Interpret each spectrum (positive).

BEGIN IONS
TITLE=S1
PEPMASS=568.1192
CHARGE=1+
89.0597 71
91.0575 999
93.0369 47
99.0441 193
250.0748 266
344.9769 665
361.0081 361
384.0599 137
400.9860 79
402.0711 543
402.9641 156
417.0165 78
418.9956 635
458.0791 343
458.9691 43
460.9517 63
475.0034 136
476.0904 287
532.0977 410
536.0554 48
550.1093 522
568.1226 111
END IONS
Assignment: Neutral losses: H2O to 550.1093, 2 H2O to 532.0977. Small ions: 99.0441 C5H7O2+, 89.0597 C4H9O2+. No confident formula. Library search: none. Elutes at 8.6 min.

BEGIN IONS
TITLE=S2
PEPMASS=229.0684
81.0701 69 C6H9+
82.0734 31
83.0857 49
84.0890 28
95.0856 124
96.0889 83
97.1013 28
98.1047 24
109.1013 69
110.1046 65
133.1014 20
134.1047 29
169.1012 26
175.1483 24
176.1517 127
183.1169 22
187.1120 28
194.1623 53
211.0580 26
211.1116 26
212.0656 999 C14H12S+•
229.0685 708 C14H13OS+ (precursor)
END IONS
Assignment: Best ion formula, uncertain: C14H13OS+. Confidence 0.65. Elutes at 8.2 min.

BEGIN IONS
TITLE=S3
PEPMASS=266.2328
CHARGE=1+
75.1001 130
81.0702 271 C6H9+
101.0961 91 C6H13O+
107.0856 80 C8H11+
115.0757 94 C6H11O2+
115.1119 684 C7H15O+
117.0911 999 C6H13O2+
119.0857 78 C9H11+
123.1169 182 C9H15+
133.1226 77 C7H17O2+
138.0551 77
151.1120 130
173.1537 277 C10H21O2+ (C3H11NO2 lost)
175.1334 107
185.1539 283 C11H21O2+ (C2H11NO2 lost)
189.1275 82
202.1809 101 C11H24NO2+ (C2H8O2 lost)
203.1437 128
231.1385 205
248.1701 89
249.1501 208
249.2065 744 C13H29O4+ (NH3 lost)
END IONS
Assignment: Tentatively Tri(propylene glycol) butyl ether, CCCCOCC(C)OCC(C)OCC(C)O or a related isomer (C13H28O4, [M+NH4]+). Class: Organooxygen compounds. Confidence 0.51. Elutes at 8.2 min.
Possible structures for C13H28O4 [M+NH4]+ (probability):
3-[3-(3-butoxypropoxy)propoxy]propan-1-ol, CCCCOCCCOCCCOCCCO 0.07
Tri(propylene glycol) butyl ether, CCCCOCC(C)OCC(C)OCC(C)O 0.05
other 0.88

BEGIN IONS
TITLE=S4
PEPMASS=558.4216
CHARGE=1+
97.0649 23
99.0805 43 C6H11O+
101.0962 34
115.0754 109 C6H11O2+
117.0911 999 C6H13O2+
175.1331 446 C9H19O3+
233.1750 157 C12H25O4+
251.1851 31
291.2179 40
541.3932 45
END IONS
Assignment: [M+NH4]+ of C27H56O10; best candidate, uncertain: PPG (9), CC(O)COC(C)COC(C)COC(C)COC(C)COC(C)COC(C)COC(C)COC(C)CO. Class: Organooxygen compounds. Confidence 0.67. Elutes at 8.5 min.
Possible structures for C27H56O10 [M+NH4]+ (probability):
PPG (9), CC(O)COC(C)COC(C)COC(C)COC(C)COC(C)COC(C)COC(C)COC(C)CO 0.67
other 0.33

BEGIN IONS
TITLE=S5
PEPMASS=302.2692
85.1013 63 C6H13+
88.0758 27
95.0492 112 C6H7O+
102.0550 999 C4H8NO2+
116.0707 123 C5H10NO2+
120.0656 117 C4H10NO3+
121.1013 26
127.0754 203 C7H11O2+
221.1537 51
242.2480 28
253.1803 22
302.2693 814 C17H36NO3+ (precursor)
END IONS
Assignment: Likely CCCCCCCCCCCCCNC(C(=O)O)C(C)O or a close isomer (C17H35NO3, [M+H]+). Confidence 0.78. Elutes at 9.1 min.
Possible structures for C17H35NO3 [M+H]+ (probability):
CCCCCCCCCCCCCNC(C(=O)O)C(C)O 0.22
other 0.78

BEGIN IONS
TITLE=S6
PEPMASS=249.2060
95.0856 338 C7H11+
107.0856 296 C8H11+
109.1013 200 C8H13+
115.1119 193 C7H15O+
119.0857 318 C9H11+
121.1013 271 C9H13+
133.1013 501 C10H13+
147.1170 579 C11H15+
149.1327 157 C11H17+
161.1326 302 C12H17+ (CH12O4 lost)
163.1483 512 C12H19+ (CH10O4 lost)
165.1275 182 C11H17O+ (C2H12O3 lost)
173.1328 362
173.1538 123 C10H21O2+ (C3H8O2 lost)
177.1639 260 C13H21+ (H8O4 lost)
189.1639 844
191.1432 189
203.1796 633
207.1746 452
213.1640 440
221.1904 374
231.1746 999
END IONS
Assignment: Likely formula C13H28O4 ([M+H]+, ion C13H29O4+). Class: Organooxygen compounds. This scan alone may not settle the call. Confidence 0.84. Elutes at 8.3 min.

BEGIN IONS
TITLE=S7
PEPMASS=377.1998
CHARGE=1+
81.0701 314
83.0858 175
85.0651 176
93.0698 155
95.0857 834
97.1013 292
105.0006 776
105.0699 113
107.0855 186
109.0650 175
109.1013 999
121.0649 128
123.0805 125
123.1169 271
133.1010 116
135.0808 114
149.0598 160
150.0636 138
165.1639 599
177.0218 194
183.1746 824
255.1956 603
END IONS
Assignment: Small ions: 165.1639 C12H21+, 135.0808 C9H11O+, 133.1010 C10H13+, 123.1169 C9H15+, 123.0805 C8H11O+, 121.0649 C8H9O+, 109.1013 C8H13+, 109.0650 C7H9O+, 107.0855 C8H11+, 105.0699 C8H9+, 97.1013 C7H13+, 95.0857 C7H11+, 93.0698 C7H9+, 85.0651 C5H9O+, 83.0858 C6H11+, 81.0701 C6H9+. Formula candidates: C18H33O6S+ (score 0.11, explains 97%). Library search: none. Elutes at 8.7 min.

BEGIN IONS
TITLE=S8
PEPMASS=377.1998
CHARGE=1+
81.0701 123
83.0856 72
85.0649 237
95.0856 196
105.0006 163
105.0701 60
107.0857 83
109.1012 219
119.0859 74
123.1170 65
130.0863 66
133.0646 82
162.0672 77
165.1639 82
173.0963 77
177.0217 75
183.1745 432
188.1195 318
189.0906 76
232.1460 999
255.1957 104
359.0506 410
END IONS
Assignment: Small ions: 165.1639 C12H21+, 133.0646 C9H9O+, 130.0863 C6H12NO2+, 123.1170 C9H15+, 119.0859 C9H11+, 109.1012 C8H13+, 107.0857 C8H11+, 105.0701 C8H9+, 95.0856 C7H11+, 85.0649 C5H9O+, 83.0856 C6H11+, 81.0701 C6H9+. No confident formula. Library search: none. Elutes at 8.9 min.

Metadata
Source given for the study: environmental samples
MS platform: Q Exactive
Study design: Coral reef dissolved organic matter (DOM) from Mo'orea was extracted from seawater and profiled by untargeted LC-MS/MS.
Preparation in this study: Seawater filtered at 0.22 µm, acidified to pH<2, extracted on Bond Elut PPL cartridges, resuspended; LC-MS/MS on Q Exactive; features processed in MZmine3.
Method: Q Exactive LC-MS/MS, PPL extract
Setting: coral reef, Mo'orea
Material: seawater DOM (PPL extract)
Dataset: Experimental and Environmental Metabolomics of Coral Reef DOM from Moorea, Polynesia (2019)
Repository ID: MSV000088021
